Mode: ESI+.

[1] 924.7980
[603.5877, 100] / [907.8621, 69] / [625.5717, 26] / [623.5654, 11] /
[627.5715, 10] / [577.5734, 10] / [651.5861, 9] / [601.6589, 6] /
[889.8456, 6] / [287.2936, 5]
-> Ion formula probably C59H106NO6+. Retention time: 1650 s.
Fragment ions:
- 627.5715 C42H75O3+
- 623.5654 C42H73NO2+•
- 603.5877 C44H75+
- 287.2936 C18H39O2+

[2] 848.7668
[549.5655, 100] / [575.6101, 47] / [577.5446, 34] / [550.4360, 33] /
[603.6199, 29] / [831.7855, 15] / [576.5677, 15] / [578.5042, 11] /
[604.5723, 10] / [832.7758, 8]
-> Ion formula probably C53H102NO6+. Retention time: 1648 s.

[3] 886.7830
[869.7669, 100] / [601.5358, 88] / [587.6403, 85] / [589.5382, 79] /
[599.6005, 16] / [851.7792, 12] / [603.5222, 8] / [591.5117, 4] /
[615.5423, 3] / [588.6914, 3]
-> Ion formula probably C56H104NO6+. Retention time: 1639 s.

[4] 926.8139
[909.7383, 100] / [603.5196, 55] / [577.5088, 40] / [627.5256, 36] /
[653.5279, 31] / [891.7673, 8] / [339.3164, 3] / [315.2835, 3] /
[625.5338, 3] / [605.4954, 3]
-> Composition C59H108NO6+; not identified further. A better scan would help confirm this. Retention time: 1670 s.

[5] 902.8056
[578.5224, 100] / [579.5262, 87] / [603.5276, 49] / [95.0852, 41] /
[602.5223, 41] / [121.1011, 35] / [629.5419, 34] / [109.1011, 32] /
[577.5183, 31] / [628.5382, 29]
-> Composition C57H106NO6+; not identified further. The selected precursor is its M+2 isotope peak. Retention time: 1670 s.

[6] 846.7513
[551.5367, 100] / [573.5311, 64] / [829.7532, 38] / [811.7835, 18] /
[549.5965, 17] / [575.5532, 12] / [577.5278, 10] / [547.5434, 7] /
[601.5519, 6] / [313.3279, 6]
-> Composition C53H100NO6+; not identified further. A better scan would help confirm this. Retention time: 1637 s.

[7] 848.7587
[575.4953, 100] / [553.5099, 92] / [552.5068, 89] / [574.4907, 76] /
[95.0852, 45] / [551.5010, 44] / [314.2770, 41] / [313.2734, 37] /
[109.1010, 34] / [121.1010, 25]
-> Ion formula probably C53H100NO6+. The selected precursor is its M+2 isotope peak. Retention time: 1640 s.

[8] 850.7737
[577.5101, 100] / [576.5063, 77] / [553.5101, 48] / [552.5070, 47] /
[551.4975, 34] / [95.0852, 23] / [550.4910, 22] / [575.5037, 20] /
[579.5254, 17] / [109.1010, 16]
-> Composition C53H102NO6+; not identified further. The selected precursor is its M+2 isotope peak. Retention time: 1659 s.

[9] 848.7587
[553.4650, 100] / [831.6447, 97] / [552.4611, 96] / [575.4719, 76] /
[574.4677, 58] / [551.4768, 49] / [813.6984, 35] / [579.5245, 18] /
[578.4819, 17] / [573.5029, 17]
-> Ion formula probably C53H100NO6+. The selected precursor is its M+2 isotope peak. Retention time: 1640 s.

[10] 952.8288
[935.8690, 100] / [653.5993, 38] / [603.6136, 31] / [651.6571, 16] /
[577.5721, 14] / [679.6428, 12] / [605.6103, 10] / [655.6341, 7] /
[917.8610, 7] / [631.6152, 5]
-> Composition C61H110NO6+; not identified further. A better scan would help confirm this. Retention time: 1670 s.

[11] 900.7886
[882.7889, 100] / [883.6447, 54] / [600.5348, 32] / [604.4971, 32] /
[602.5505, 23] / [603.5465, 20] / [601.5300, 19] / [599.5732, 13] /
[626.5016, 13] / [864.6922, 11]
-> Composition C57H104NO6+; not identified further. The selected precursor is its M+2 isotope peak. Retention time: 1637 s.

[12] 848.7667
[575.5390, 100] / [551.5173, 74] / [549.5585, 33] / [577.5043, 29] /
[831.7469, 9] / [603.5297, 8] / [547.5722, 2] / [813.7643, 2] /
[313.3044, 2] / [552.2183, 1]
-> Composition C53H102NO6+; not identified further. A better scan would help confirm this. Retention time: 1659 s.
Fragment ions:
- 577.5043 C36H67NO4+•
- 575.5390 C38H71O3+
- 549.5585 C37H73O2+

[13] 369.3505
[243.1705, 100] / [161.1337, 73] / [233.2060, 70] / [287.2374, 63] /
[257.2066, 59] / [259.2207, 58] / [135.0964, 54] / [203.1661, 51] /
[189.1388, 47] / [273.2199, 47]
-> Ion formula probably C27H45+. A better scan would help confirm this. Much of the strong signal is not assigned to this ion. Retention time: 1669 s.

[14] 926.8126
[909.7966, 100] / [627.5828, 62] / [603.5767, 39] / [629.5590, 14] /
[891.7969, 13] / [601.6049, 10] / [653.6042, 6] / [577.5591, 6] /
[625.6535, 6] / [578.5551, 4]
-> Composition C59H108NO6+; not identified further. A better scan would help confirm this. Retention time: 1661 s.

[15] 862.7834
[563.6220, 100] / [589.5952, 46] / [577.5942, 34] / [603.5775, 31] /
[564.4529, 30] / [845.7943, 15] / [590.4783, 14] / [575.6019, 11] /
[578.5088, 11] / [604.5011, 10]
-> Ion formula probably C54H104NO6+. Retention time: 1663 s.

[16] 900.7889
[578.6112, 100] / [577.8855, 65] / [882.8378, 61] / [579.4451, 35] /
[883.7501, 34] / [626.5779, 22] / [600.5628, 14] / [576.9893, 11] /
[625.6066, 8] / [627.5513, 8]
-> Ion formula probably C57H104NO6+. The selected precursor is its M+2 isotope peak. Retention time: 1646 s.

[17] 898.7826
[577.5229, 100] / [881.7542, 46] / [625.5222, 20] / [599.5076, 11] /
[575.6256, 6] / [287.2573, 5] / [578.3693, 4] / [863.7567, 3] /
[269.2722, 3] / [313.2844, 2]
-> Composition C57H104NO6+; not identified further. A better scan would help confirm this. Retention time: 1646 s.
Fragment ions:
- 577.5229 C40H67NO+•
- 287.2573 C17H35O3+

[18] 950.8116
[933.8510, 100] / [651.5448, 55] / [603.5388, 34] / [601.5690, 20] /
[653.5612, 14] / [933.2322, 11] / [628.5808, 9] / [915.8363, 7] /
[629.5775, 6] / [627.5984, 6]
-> Ion formula probably C61H108NO6+. Retention time: 1644 s.
Fragment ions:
- 651.5448 C39H73NO6+•
- 628.5808 C45H74N+
- 603.5388 C42H69NO+•
- 601.5690 C44H73+

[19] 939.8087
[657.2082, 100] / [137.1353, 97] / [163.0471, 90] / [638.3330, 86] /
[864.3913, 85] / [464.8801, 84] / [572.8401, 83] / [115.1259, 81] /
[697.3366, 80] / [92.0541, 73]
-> Ion formula probably C59H107N2O6+. Another ion of the same compound would help confirm this. Retention time: 1644 s.

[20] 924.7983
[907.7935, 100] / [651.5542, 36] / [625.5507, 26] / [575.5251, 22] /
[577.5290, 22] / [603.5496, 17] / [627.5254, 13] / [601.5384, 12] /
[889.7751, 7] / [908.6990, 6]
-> Ion formula probably C59H106NO6+. Retention time: 1641 s.

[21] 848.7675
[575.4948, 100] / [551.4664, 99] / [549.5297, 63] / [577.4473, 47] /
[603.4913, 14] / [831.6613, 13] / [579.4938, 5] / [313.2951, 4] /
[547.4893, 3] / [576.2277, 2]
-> Ion formula probably C53H102NO6+. Retention time: 1667 s.

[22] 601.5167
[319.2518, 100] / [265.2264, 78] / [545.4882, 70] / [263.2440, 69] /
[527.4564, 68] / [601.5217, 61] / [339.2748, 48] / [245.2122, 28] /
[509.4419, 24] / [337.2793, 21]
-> Ion formula probably C39H69O4+. A better scan would help confirm this. Much of the strong signal is not assigned to this ion. Retention time: 1654 s.

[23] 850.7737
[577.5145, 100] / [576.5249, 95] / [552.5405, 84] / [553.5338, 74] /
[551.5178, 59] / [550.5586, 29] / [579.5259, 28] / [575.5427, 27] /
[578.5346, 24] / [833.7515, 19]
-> Ion formula probably C53H102NO6+. The selected precursor is its M+2 isotope peak. Retention time: 1659 s.

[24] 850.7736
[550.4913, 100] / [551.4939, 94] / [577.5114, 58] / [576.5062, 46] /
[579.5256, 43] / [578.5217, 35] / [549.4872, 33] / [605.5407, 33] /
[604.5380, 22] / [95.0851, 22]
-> Ion formula probably C53H102NO6+. The selected precursor is its M+2 isotope peak. Retention time: 1648 s.

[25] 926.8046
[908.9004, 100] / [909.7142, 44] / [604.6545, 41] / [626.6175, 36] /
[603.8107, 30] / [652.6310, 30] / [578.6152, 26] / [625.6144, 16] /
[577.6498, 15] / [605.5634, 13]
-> Ion formula probably C59H106NO6+. The selected precursor is its M+2 isotope peak. Retention time: 1643 s.

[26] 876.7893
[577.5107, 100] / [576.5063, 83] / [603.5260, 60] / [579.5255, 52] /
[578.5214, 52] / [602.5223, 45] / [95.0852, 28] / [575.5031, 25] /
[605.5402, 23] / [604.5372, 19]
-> Composition C55H104NO6+; not identified further. The selected precursor is its M+2 isotope peak. Retention time: 1650 s.

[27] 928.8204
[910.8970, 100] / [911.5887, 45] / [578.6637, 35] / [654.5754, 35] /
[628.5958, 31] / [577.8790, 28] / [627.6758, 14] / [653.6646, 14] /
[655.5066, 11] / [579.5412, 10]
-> Ion formula probably C59H108NO6+. The selected precursor is its M+2 isotope peak. Retention time: 1666 s.

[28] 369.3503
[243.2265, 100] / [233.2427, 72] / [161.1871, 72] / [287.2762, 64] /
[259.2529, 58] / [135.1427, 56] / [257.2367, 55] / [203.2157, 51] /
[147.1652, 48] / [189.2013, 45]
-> Composition C27H45+; not identified further. A better scan would help confirm this. Much of the strong signal is not assigned to this ion. Retention time: 1649 s.

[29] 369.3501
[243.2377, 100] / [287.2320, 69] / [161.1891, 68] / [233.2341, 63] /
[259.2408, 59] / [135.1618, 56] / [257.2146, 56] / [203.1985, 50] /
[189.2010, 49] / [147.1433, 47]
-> Composition C27H45+; not identified further. A better scan would help confirm this. Much of the strong signal is not assigned to this ion. Retention time: 1661 s.

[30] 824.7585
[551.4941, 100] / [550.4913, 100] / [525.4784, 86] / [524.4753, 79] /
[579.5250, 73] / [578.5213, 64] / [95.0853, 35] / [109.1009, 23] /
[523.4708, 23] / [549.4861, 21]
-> Ion formula probably C51H100NO6+. The selected precursor is its M+2 isotope peak. Retention time: 1650 s.

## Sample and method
Organism: Homo sapiens
Study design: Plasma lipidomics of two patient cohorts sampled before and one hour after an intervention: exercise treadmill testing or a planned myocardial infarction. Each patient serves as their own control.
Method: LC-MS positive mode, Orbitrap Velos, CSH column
Extract: modified Folch chloroform/methanol
Material: plasma
Data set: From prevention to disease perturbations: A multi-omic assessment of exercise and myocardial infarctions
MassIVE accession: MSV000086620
